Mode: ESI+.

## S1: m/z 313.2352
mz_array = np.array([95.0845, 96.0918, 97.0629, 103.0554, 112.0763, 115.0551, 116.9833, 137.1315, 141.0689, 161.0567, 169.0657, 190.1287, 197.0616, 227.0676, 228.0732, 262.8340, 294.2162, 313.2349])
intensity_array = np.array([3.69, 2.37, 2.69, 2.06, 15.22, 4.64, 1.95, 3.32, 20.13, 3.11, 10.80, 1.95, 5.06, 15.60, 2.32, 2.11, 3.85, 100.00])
Fragments with one fitting formula: 137.1315 C10H17+, 112.0763 C6H10NO+. RT = 4.0 min

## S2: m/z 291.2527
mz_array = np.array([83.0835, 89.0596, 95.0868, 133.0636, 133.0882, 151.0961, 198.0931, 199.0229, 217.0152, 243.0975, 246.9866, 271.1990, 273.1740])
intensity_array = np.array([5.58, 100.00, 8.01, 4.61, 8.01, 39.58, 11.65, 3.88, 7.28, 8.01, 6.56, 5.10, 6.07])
Likely formula C16H34O4 ([M+H]+, ion C16H35O4+). Class: Organooxygen compounds. RT = 4.1 min.
Candidates for C16H34O4 [M+H]+, with the chance of each: 0.44 2-[2-(2-decoxyethoxy)ethoxy]ethanol, CCCCCCCCCCOCCOCCOCCO | 0.05 2-[2-[2-(3-methylnonoxy)ethoxy]ethoxy]ethanol, CCCCCCC(C)CCOCCOCCOCCO | 0.03 2-[2-[2-(7-methylnonoxy)ethoxy]ethoxy]ethanol, CCC(C)CCCCCCOCCOCCOCCO | 0.03 2-[2-[2-(8-methylnonoxy)ethoxy]ethoxy]ethanol, CC(C)CCCCCCCOCCOCCOCCO | 0.45 not listed

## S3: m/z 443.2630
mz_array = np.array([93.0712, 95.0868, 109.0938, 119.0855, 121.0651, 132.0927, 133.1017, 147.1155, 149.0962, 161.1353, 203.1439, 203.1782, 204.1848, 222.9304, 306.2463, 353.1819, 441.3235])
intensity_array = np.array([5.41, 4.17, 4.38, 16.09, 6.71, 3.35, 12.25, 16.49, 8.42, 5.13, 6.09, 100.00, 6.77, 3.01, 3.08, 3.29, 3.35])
Best ion formula, uncertain: C23H39O8+. A better scan would help confirm this. RT = 4.1 min

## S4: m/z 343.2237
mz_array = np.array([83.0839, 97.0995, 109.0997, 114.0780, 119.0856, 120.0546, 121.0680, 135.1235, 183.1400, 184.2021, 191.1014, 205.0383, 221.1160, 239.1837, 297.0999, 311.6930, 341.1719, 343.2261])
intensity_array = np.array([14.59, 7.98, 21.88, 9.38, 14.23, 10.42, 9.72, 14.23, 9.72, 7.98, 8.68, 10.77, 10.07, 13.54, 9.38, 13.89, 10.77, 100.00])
Best ion formula, uncertain: C20H32NaO3+. This ion alone may not settle the call. RT = 4.1 min

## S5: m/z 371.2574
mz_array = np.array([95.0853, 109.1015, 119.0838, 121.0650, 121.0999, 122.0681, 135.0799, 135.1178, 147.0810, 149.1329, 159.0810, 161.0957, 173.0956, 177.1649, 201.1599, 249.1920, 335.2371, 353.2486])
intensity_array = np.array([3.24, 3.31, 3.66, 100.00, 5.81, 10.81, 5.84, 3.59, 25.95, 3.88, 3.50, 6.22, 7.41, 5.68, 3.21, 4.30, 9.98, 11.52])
Mass differences fit H2O to 353.2486. Tentatively 3-Oxochola-1,4-dien-24-oic Acid, CC(CCC(=O)O)C1CCC2C3CCC4=CC(=O)C=CC4(C)C3CCC12C (C24H34O3, [M+H]+). Class: Steroids and steroid derivatives. RT = 4.2 min.
Candidates for C24H34O3 [M+H]+, with the chance of each: 0.60 3-Oxochola-1,4-dien-24-oic Acid, CC(CCC(=O)O)C1CCC2C3CCC4=CC(=O)C=CC4(C)C3CCC12C | 0.40 not listed

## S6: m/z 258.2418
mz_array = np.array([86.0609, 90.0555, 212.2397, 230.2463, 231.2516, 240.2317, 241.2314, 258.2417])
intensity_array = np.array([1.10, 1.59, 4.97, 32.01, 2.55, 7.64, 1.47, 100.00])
Mass differences fit H2O to 240.2317, CO to 230.2463. Best ion formula, uncertain: C15H32NO2+. A better scan would help confirm this. RT = 4.3 min

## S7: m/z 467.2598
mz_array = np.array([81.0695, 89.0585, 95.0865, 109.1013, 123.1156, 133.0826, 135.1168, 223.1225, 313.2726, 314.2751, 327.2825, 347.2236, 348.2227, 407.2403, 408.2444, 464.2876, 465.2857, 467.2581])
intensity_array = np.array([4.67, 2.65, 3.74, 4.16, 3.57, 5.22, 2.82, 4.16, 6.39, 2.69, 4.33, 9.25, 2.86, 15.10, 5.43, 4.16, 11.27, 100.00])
Mass differences fit C2H4O2 to 407.2403. Best ion formula, uncertain: C23H40NaO8+. A better scan would help confirm this. RT = 4.3 min

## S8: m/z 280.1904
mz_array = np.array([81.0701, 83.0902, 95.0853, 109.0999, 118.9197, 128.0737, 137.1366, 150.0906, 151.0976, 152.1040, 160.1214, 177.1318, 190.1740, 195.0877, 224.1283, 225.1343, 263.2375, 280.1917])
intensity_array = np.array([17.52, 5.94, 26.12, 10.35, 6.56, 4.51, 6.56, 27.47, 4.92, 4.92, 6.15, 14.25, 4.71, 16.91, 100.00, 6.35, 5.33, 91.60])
Mass differences fit C4H8 to 224.1283. The ion is C16H26NO3+. RT = 4.3 min

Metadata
Species: Homo sapiens
Acquired on: maXis
Material: feces (swab extract)
Extract: 90% ethanol
Method: RP C18 LC-MS/MS positive, maXis qTOF
Data set: AMG 500 antibiotics 09222016
Keywords: Fecal, American Gut, antibiotic
